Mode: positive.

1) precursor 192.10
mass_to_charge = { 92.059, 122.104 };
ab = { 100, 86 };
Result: Reads as inorganic or metal-containing ion. This scan alone may not settle the call. Observed at 15.2 min.

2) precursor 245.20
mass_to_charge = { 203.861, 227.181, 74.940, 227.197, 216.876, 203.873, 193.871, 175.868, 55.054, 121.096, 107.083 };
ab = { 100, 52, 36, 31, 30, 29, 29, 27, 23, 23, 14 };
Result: Reads as inorganic or metal-containing ion. This scan alone may not settle the call. Observed at 15.5 min.

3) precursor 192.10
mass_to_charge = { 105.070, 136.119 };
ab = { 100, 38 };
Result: Reads as inorganic or metal-containing ion. This scan alone may not settle the call. Observed at 15.1 min.

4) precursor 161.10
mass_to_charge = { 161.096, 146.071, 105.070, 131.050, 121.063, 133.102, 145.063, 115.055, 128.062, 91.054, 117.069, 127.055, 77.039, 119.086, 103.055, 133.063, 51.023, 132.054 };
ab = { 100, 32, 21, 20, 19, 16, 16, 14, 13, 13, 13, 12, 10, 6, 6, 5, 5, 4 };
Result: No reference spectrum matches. No confident formula. Observed at 14.2 min.

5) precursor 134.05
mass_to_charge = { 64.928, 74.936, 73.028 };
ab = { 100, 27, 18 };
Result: Reads as inorganic or metal-containing ion. This scan alone may not settle the call. Observed at 14.6 min.

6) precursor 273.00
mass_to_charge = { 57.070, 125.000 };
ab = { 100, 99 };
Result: Reads as inorganic or metal-containing ion. This scan alone may not settle the call. Observed at 14.4 min.

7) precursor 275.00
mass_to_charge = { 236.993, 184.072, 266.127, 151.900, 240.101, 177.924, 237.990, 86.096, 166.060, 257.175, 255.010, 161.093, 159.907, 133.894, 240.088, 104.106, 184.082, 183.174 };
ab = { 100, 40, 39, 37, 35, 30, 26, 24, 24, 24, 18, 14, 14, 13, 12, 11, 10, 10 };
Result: Reads as inorganic or metal-containing ion. This scan alone may not settle the call. Observed at 14.2 min.

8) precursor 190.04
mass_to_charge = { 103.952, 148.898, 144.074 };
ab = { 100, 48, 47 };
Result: Reads as inorganic or metal-containing ion. This scan alone may not settle the call. Observed at 15.5 min.

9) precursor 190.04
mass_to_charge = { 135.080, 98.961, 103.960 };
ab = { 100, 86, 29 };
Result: Reads as inorganic or metal-containing ion. This scan alone may not settle the call. Observed at 14.1 min.

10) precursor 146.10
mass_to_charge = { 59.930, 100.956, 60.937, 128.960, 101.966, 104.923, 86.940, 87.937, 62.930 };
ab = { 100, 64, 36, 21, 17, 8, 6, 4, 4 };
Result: Reads as inorganic or metal-containing ion. Observed at 14.5 min.

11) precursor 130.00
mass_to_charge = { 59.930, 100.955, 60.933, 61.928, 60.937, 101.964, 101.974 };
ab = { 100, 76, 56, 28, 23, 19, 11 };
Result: Reads as inorganic or metal-containing ion. Observed at 14.8 min.

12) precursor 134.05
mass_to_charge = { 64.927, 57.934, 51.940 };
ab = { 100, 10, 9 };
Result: Reads as inorganic or metal-containing ion. This scan alone may not settle the call. Observed at 14.6 min.

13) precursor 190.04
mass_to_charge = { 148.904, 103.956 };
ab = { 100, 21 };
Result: Reads as inorganic or metal-containing ion. This scan alone may not settle the call. Observed at 15.7 min.

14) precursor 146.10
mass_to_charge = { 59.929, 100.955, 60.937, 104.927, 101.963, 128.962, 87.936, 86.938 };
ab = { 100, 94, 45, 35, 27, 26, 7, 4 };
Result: Reads as inorganic or metal-containing ion. Observed at 14.9 min.

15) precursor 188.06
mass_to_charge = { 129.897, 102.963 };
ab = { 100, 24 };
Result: Reads as inorganic or metal-containing ion. This scan alone may not settle the call. Observed at 14.4 min.

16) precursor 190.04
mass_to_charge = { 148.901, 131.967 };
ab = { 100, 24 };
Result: Reads as inorganic or metal-containing ion. This scan alone may not settle the call. Observed at 15.6 min.

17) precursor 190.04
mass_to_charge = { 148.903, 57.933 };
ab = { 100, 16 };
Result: Reads as inorganic or metal-containing ion. This scan alone may not settle the call. Observed at 15.7 min.

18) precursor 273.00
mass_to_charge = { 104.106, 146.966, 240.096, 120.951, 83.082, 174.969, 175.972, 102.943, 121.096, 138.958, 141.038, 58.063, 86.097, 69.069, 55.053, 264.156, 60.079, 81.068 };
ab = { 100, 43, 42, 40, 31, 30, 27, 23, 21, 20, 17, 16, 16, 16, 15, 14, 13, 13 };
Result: Reads as inorganic or metal-containing ion. This scan alone may not settle the call. Observed at 14.6 min.

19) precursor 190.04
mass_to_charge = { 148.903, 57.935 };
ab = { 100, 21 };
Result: Reads as inorganic or metal-containing ion. This scan alone may not settle the call. Observed at 15.4 min.

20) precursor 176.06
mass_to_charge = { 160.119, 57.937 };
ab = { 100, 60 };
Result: Reads as inorganic or metal-containing ion. This scan alone may not settle the call. Observed at 15.7 min.

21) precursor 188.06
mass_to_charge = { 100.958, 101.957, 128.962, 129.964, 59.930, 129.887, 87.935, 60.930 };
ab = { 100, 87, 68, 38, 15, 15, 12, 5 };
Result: Reads as inorganic or metal-containing ion. Observed at 15.0 min.

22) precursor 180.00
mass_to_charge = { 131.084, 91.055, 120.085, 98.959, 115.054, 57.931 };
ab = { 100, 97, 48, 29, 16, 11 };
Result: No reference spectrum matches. No confident formula. Observed at 14.2 min.

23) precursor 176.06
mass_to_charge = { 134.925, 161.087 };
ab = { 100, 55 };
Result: Reads as inorganic or metal-containing ion. This scan alone may not settle the call. Observed at 15.5 min.

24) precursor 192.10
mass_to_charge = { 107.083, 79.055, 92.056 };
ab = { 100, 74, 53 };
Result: Reads as inorganic or metal-containing ion. This scan alone may not settle the call. Observed at 15.2 min.

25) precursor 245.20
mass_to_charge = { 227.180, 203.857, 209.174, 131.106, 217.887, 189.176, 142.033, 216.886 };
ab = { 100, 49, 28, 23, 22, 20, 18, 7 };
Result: Reads as inorganic or metal-containing ion. This scan alone may not settle the call. Observed at 15.0 min.

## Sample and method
Source: Mus musculus
Instrument: ABI Sciex 5600 TripleTOF
Material: serum
Treatment: none (chow diet)
Genotype: wild type
This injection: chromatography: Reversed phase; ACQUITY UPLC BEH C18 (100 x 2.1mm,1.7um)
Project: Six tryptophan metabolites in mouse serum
